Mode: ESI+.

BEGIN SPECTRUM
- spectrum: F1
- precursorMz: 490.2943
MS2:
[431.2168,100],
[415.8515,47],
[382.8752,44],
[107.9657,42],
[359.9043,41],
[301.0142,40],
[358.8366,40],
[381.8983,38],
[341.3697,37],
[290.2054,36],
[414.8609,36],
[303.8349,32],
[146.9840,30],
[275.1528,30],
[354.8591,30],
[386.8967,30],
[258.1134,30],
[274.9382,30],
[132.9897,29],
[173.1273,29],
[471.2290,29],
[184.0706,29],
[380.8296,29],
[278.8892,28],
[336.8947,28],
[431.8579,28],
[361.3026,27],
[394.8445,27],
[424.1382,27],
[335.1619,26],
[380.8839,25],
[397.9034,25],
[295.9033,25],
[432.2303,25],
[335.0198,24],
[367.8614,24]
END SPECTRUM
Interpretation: A weak lead: LPC 14:0, C22H46NO7P, [M+Na]+. Much of the strong signal is not assigned to this ion. RT = 346 s

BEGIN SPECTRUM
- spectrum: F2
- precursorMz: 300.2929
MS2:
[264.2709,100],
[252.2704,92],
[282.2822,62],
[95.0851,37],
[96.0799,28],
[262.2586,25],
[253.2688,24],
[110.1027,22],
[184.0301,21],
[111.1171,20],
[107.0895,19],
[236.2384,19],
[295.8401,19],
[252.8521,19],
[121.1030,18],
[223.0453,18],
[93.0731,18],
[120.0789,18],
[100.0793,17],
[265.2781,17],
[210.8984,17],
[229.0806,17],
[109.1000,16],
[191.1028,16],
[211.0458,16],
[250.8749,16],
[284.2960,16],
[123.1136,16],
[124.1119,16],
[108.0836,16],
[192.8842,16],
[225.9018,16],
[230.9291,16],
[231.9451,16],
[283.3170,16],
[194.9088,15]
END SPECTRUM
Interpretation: The ion is C18H38NO2+. Much of the strong signal is not assigned to this ion. RT = 351 s

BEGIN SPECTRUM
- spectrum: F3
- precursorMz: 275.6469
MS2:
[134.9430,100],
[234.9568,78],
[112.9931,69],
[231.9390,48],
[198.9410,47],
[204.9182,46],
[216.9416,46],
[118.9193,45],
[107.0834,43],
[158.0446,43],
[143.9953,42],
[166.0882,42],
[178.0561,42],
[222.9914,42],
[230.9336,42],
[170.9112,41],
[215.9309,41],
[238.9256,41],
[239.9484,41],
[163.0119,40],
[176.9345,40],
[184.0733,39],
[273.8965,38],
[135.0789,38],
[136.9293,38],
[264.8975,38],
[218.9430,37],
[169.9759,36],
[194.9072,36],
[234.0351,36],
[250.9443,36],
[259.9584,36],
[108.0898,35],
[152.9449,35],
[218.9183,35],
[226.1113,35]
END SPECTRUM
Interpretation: Likely inorganic or metal-containing ion. RT = 354 s

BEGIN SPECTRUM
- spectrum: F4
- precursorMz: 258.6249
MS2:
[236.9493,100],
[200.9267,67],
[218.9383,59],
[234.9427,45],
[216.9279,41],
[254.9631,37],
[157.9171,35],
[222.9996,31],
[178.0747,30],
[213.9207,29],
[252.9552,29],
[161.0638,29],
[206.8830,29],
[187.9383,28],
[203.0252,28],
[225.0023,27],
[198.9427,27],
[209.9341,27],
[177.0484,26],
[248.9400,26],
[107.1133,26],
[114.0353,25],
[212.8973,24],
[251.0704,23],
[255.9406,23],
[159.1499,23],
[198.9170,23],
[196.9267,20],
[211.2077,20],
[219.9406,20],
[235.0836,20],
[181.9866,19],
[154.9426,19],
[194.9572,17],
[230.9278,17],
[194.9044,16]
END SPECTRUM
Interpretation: Likely inorganic or metal-containing ion. RT = 357 s

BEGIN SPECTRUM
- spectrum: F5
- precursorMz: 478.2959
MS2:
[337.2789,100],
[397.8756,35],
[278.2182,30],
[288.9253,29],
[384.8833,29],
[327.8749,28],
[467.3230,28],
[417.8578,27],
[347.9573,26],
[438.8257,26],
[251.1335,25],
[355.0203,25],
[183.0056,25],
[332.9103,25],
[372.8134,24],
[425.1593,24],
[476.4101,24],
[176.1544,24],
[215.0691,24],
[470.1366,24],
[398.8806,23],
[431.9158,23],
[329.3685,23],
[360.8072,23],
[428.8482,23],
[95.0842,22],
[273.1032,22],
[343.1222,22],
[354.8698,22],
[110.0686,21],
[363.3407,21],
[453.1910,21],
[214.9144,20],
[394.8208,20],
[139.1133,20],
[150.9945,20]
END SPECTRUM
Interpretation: Tentative composition C23H45NO7P+. Much of the strong signal is not assigned to this ion. RT = 357 s

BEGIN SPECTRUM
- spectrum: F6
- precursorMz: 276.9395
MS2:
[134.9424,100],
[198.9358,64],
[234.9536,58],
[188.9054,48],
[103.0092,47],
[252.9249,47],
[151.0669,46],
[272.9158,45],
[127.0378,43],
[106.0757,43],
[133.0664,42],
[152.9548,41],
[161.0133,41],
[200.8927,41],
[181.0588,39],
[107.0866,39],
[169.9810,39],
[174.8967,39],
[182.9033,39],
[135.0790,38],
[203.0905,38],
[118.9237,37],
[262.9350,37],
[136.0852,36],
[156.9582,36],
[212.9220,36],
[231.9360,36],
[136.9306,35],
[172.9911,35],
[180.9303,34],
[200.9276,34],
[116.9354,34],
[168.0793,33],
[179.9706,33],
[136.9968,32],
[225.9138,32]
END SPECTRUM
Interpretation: Likely inorganic or metal-containing ion. RT = 358 s

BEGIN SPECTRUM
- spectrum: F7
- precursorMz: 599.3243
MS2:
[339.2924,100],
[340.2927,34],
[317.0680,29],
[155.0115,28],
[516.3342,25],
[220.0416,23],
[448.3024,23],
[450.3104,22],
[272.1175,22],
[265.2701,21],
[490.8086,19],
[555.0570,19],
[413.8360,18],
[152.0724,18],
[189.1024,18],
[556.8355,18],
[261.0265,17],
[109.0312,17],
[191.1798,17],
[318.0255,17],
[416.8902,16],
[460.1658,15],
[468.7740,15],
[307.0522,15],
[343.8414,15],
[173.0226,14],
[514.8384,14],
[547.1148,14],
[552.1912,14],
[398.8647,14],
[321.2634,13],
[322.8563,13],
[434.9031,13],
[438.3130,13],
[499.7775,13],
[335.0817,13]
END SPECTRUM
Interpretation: A weak lead: LPI 18:1, C27H51O12P, [M+H]+. RT = 374 s

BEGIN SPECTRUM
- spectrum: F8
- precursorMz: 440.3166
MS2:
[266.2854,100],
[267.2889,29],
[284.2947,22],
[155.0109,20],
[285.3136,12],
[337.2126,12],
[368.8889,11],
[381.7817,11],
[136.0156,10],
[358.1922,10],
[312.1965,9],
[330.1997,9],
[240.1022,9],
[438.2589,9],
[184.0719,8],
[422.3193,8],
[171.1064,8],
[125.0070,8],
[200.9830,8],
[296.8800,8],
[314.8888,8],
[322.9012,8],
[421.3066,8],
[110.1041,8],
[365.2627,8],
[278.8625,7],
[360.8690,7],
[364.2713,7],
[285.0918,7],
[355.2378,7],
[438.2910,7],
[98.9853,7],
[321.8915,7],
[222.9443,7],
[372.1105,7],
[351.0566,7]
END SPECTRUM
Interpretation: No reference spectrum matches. Candidate ion formulas, none certain: C21H47NO6P+, score 0.18. RT = 380 s

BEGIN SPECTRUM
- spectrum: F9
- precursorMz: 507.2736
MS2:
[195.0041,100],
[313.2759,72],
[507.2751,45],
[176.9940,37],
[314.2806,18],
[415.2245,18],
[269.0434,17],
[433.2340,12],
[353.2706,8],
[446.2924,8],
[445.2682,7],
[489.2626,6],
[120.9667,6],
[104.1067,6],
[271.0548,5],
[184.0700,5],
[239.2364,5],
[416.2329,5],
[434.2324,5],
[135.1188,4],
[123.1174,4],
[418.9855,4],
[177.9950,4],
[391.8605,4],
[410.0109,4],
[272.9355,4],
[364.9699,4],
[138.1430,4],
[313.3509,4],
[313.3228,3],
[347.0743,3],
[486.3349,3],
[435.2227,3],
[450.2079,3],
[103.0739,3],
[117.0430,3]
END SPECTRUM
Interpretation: Likely the lipid LPG 16:0 (C22H45O9P, [M+Na]+). RT = 384 s.
Peak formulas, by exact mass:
- 507.2751 C22H45NaO9P+ precursor
- 489.2626 C22H43NaO8P+ (loss of H2O)
- 433.2340 C19H39NaO7P+ (loss of C3H6O2)
- 353.2706 C21H37O4+
- 313.2759 C19H37O3+
- 195.0041 C3H9NaO6P+
- 176.9940 C3H7NaO5P+
- 123.1174 C9H15+

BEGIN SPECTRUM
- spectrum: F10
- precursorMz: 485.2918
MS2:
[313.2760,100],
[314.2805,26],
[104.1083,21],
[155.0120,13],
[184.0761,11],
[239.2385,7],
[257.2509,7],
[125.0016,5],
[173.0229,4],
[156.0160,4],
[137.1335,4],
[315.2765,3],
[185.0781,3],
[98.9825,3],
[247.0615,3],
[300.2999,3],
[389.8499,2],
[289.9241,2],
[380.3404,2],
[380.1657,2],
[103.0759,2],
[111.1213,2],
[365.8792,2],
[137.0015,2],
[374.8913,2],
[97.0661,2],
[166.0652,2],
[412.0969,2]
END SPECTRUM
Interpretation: Likely the lipid LPG 16:0 (C22H45O9P, [M+H]+). This ion alone may not settle the call. RT = 385 s.
Peak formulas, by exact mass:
- 313.2760 C19H37O3+
- 239.2385 C16H31O+
- 155.0120 C3H8O5P+

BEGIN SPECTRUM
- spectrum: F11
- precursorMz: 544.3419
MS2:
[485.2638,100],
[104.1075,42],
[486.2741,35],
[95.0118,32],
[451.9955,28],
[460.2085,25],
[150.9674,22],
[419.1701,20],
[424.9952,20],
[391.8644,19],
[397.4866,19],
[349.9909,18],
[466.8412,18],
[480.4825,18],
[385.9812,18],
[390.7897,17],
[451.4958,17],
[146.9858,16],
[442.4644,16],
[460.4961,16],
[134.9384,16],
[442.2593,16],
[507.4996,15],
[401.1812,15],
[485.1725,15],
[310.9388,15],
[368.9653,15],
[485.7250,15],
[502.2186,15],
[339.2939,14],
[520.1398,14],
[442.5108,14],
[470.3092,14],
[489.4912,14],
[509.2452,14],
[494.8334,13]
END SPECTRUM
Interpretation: C26H52NNaO7P+; most likely C26H52NO7P as [M+Na]+. No structure assigned. Much of the strong signal is not assigned to this ion. RT = 387 s

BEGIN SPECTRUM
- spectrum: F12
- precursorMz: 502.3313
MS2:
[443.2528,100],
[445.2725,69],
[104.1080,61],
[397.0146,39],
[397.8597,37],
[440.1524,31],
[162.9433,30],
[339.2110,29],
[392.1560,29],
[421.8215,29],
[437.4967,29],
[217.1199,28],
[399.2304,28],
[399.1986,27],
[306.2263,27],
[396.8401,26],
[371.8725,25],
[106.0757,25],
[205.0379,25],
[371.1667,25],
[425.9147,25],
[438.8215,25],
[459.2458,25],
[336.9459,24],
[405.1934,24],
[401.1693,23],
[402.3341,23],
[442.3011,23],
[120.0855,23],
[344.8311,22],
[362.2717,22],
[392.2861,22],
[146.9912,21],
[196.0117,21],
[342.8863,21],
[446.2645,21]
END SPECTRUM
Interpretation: The ion is C24H50NNaO6P+. This ion alone may not settle the call. Much of the strong signal is not assigned to this ion. RT = 388 s

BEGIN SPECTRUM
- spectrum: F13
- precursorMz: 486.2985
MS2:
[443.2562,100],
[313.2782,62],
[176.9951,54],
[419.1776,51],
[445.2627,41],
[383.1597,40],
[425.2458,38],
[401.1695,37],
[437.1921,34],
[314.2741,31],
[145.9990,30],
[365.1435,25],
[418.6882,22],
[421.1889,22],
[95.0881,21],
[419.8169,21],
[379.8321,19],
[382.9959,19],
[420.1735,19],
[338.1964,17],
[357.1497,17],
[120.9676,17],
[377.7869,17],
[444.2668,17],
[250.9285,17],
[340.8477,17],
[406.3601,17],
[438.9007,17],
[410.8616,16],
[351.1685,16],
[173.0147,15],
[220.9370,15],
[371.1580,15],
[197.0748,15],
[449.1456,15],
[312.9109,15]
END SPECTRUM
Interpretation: Tentative composition C23H46NNaO6P+. Much of the strong signal is not assigned to this ion. RT = 389 s

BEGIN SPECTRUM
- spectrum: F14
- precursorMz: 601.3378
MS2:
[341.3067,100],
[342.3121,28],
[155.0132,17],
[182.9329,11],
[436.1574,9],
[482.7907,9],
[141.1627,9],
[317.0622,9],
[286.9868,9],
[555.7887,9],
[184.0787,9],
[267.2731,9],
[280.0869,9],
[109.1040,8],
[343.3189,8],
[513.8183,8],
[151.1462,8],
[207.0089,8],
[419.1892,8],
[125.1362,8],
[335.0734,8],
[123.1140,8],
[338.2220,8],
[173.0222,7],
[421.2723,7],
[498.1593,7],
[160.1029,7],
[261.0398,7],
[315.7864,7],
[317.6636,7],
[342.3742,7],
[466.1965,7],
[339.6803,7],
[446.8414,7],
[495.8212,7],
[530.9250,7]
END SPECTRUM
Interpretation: Likely the lipid LPI 18:0 (C27H53O12P, [M+H]+). RT = 400 s.
Peak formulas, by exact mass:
- 421.2723 C21H42O6P+
- 341.3067 C21H41O3+
- 261.0398 C13H9O6+
- 182.9329 C2O8P+
- 173.0222 C3H10O6P+

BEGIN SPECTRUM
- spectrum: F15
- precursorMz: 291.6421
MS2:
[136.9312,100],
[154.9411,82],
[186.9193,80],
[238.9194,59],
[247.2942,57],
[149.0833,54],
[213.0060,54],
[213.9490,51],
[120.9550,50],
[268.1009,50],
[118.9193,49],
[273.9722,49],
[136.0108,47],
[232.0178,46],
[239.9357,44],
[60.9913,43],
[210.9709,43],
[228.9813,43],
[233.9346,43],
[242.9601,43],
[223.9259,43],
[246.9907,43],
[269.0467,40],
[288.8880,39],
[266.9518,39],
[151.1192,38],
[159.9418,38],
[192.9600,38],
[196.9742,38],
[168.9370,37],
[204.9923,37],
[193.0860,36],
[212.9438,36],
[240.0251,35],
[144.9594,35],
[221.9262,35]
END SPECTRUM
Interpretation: Likely inorganic or metal-containing ion. RT = 405 s

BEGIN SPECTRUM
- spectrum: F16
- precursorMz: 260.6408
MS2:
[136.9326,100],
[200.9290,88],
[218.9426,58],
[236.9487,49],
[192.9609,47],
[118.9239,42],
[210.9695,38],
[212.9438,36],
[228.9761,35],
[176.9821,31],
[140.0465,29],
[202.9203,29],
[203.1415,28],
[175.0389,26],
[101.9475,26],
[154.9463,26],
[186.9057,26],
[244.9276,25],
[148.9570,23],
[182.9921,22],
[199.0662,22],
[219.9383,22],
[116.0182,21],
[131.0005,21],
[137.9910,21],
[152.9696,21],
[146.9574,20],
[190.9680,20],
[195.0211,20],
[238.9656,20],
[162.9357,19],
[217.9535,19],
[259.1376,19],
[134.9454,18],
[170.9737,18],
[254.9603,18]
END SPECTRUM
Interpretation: Likely inorganic or metal-containing ion. RT = 406 s

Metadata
Organism: Homo sapiens
Acquired on: maXis
Preparation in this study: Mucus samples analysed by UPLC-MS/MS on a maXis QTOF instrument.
This injection: material: lung mucus (sputum)
Project: CF sinusitis samples
Tags: cystic fibrosis, sinusitis, sputum
Accession: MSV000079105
